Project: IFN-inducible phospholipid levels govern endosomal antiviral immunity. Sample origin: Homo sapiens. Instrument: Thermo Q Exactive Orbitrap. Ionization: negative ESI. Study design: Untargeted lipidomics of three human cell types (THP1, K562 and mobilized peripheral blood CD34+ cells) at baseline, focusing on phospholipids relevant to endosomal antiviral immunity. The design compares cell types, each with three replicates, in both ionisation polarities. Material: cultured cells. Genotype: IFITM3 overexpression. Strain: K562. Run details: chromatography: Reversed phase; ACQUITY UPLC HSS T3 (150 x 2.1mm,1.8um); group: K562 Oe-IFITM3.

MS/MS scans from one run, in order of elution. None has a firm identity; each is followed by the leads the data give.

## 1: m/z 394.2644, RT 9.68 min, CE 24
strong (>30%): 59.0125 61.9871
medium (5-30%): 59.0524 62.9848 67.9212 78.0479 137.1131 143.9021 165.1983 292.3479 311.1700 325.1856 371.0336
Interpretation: Candidate ion formulas, none certain: C19H40NO5S-, score 0.14. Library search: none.

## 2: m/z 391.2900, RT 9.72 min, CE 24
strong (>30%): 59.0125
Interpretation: Candidate ion formulas, none certain: C21H43O4S-, score 0.19. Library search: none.

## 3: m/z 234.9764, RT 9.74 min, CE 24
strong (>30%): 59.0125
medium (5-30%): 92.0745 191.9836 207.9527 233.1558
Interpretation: Candidate ion formulas, none certain: C6H4ClN2O6-, score 0.64. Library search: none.

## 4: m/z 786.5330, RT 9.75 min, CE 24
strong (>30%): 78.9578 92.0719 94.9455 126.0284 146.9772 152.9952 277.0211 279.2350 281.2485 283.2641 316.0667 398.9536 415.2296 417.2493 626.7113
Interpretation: Best ion formula, uncertain: C42H77NO10P-. Class: Glycerophospholipids.
Peaks: 78.9578 O3P-; 92.0719 C3H10NO2-; 152.9952 C3H6O5P-; 279.2350 C18H31O2-; 281.2485 C18H33O2-; 283.2641 C18H35O2-

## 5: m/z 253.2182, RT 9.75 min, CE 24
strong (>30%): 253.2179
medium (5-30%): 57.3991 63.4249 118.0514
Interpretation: Best ion formula, uncertain: C16H29O2-. This scan alone may not settle the call.

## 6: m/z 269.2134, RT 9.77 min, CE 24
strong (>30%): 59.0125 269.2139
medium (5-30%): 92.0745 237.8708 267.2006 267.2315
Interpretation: Candidate ion formulas, none certain: C16H29O3-, score 0.30. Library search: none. The spectrum may be mixed.

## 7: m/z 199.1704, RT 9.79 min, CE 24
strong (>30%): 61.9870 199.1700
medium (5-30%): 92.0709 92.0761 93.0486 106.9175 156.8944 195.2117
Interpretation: Reads as inorganic or metal-containing ion.

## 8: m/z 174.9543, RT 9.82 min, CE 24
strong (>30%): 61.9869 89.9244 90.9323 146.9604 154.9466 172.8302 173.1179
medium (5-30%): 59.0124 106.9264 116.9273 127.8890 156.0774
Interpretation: Reads as inorganic or metal-containing ion.

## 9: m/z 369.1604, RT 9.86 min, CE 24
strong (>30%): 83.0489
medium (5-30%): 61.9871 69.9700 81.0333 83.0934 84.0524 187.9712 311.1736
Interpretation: Candidate ion formulas, none certain: C16H25N4O4S-, score 0.09. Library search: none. The spectrum may be mixed.

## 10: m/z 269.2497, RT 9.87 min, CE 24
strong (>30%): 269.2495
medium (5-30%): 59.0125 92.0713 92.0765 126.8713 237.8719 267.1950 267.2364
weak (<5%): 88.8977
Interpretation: C17H33O2-; most likely C17H34O2 as [M-H]-. No structure assigned.

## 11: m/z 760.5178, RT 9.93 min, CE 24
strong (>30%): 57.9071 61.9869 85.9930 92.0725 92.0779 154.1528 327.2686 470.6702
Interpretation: Best ion formula, uncertain: C40H75NO10P-. This scan alone may not settle the call.

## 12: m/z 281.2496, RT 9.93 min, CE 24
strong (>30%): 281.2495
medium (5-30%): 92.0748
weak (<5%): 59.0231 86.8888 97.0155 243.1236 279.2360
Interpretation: Ion formula C18H33O2-; adduct and structure open. Possibly formed in the source.

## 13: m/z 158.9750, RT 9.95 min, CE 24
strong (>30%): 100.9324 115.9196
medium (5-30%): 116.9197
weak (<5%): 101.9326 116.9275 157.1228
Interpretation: Reads as inorganic or metal-containing ion.

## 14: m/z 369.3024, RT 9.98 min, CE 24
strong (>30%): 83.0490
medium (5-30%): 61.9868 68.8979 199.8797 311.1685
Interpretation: Ion formula C22H41O4-; adduct and structure open. This scan alone may not settle the call. Much of the strong signal is not assigned to this ion. The spectrum may be mixed.

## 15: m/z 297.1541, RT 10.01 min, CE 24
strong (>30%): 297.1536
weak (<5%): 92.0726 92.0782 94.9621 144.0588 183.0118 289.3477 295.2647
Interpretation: Ion formula C16H25O3S-; adduct and structure open. This scan alone may not settle the call.

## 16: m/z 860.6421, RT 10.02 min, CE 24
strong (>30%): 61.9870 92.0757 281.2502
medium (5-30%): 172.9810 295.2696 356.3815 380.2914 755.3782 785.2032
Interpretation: Best ion formula, uncertain: C47H91NO10P-.
Peaks: 281.2502 C18H33O2-; 380.2914 C19H43NO4P-

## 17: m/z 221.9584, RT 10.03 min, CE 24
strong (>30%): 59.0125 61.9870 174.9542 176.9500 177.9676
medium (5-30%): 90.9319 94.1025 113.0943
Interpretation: Reads as inorganic or metal-containing ion.

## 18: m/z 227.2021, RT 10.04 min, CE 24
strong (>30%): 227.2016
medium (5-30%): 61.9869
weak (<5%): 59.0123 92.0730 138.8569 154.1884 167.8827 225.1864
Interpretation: Best ion formula, uncertain: C14H27O2-. This scan alone may not settle the call.

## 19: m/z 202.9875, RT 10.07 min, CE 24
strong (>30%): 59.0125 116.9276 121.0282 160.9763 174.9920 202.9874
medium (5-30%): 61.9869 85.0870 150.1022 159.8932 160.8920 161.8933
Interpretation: Neutral losses: CO to 174.9920, C2H2O to 160.9763. No formula scored well. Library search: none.
